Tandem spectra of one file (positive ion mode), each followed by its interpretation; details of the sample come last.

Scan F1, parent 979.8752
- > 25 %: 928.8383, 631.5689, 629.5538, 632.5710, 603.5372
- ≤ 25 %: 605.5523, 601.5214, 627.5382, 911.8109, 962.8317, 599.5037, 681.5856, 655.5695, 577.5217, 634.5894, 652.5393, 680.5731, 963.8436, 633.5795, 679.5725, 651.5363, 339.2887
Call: Best ion formula, uncertain: C62H116NaO6+. RT 10.8 min.
Annotated peaks: 651.5363 C41H72NaO4+ | 681.5856 C43H78NaO4+ | 963.8436 C61H112NaO6+ (loss of CH4)

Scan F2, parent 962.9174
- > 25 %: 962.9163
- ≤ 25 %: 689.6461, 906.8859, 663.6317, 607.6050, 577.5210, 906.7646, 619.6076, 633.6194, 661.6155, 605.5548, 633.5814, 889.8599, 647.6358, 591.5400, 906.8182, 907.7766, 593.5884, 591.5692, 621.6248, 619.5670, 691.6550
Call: Best ion formula, uncertain: C61H120NO6+. Class: Glycerolipids. RT 11.7 min.
Annotated peaks: 577.5210 C37H69O4+ | 591.5400 C38H71O4+ | 591.5692 C39H75O3+ | 593.5884 C39H77O3+ | 605.5548 C39H73O4+ | 607.6050 C40H79O3+ | 619.5670 C40H75O4+ | 619.6076 C41H79O3+ | 633.5814 C41H77O4+ | 633.6194 C42H81O3+ | 647.6358 C43H83O3+ | 661.6155 C43H81O4+ | 663.6317 C43H83O4+ | 689.6461 C45H85O4+ | 691.6550 C45H87O4+ | 889.8599 C58H113O5+ (loss of C3H7NO) | 906.8859 C58H116NO5+ (loss of C3H4O) | 962.9163 C61H120NO6+ precursor

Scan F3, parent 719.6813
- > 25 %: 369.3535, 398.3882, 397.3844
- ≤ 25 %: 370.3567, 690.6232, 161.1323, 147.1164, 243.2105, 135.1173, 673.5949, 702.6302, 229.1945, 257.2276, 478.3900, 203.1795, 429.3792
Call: Candidate ion formulas, none certain: C49H87N2O+ (81% of fragment height). RT 10.9 min.

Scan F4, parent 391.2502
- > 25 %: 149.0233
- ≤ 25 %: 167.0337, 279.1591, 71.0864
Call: Candidate ion formulas, none certain: C23H35O5+ (94% of fragment height). RT 13.5 min.

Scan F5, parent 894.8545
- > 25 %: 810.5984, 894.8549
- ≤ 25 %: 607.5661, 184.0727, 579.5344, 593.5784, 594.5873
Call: Composition C56H112NO6+; not identified further. A better scan would help confirm this. Some main peaks are unassigned, so the spectrum may be mixed. RT 11.3 min.

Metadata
Species: Mus musculus
This injection: time: 10 months; material: plasma; treatment: maternal control diet plus BPA
Data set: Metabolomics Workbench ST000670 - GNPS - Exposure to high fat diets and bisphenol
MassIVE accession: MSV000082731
